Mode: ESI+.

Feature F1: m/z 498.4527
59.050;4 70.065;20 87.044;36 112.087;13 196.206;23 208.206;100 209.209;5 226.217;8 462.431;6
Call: Ion formula C30H60NO4+; adduct and structure open. A better scan would help confirm this. Estimated probability 0.93. Eluted at 6.2 min.

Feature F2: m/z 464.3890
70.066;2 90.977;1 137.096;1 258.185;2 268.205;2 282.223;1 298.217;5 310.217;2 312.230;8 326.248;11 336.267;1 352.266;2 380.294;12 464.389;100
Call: Fragment formulas: 380.294 C26H38NO+, 326.248 C22H32NO+. Ion formula probably C32H50NO+. Estimated probability 0.59. Eluted at 7.3 min.

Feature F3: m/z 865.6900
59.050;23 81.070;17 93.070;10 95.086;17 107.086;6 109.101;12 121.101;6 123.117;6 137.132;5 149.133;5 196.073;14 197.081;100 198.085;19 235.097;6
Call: Fragments with one fitting formula: 109.101 C8H13+, 95.086 C7H11+, 93.070 C7H9+, 81.070 C6H9+, 59.050 C3H7O+. Eluted at 7.5 min.

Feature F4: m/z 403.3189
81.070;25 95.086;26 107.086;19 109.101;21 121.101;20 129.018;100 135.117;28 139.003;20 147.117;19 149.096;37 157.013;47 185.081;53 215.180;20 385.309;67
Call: Neutral losses: H2O to 385.309. Ion formula probably C26H43O3+. Estimated probability 0.77. Eluted at 5.5 min.

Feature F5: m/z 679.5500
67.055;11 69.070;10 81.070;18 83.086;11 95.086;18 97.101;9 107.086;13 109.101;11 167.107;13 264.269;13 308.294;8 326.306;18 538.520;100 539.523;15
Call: Fragments with one fitting formula: 109.101 C8H13+, 107.086 C8H11+, 95.086 C7H11+, 81.070 C6H9+, 67.055 C5H7+. Eluted at 5.5 min.

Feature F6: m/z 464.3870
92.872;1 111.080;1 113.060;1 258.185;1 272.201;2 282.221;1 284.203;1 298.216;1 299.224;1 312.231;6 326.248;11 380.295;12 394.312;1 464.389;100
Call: Tentative formulas, best first: C32H50NO+, score 0.62; C25H55NO4P+, score 0.18. The first would be C32H49NO as [M+H]+. Eluted at 6.5 min.

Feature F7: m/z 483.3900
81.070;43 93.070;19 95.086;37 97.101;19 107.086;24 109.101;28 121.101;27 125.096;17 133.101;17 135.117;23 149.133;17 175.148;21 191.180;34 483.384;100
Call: Fragments with one fitting formula: 109.101 C8H13+, 107.086 C8H11+, 95.086 C7H11+, 93.070 C7H9+, 81.070 C6H9+. Tentative formulas, best first: C26H51N4O4+, score 0.17. Eluted at 5.7 min.

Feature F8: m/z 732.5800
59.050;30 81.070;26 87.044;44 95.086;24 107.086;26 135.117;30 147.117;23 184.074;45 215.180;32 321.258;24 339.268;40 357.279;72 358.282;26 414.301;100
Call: Fragments with one fitting formula: 107.086 C8H11+, 95.086 C7H11+, 87.044 C4H7O2+, 81.070 C6H9+, 59.050 C3H7O+. Eluted at 6.1 min.

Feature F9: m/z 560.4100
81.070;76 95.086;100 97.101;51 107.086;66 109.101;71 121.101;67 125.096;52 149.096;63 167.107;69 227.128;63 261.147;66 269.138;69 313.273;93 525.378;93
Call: Fragments with one fitting formula: 109.101 C8H13+, 107.086 C8H11+, 97.101 C7H13+, 95.086 C7H11+, 81.070 C6H9+. Eluted at 5.7 min.

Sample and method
Sample origin: Homo sapiens
Acquired on: Q Exactive
This injection: material: feces; method: C18 positive ESI, Q Exactive; clinical group: healthy; extract: ethanol-water (9:1)
Title: Amerindians UrbanizationGradient
Keywords: feces, urine, skin, urban
